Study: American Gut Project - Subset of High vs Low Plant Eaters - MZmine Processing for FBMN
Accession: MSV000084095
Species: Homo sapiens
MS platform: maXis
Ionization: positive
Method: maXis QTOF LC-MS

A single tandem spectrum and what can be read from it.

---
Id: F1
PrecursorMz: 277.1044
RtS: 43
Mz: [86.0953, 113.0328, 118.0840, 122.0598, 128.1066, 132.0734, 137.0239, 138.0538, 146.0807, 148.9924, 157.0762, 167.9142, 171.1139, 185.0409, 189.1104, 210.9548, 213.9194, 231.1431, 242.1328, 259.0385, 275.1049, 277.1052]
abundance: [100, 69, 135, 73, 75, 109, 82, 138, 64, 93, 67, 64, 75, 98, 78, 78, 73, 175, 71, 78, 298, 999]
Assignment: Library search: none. No formula scored well. By mass alone: 146.0807 C6H12NO3+, 138.0538 C7H8NO2+, 128.1066 C7H14NO+, 122.0598 C7H8NO+.
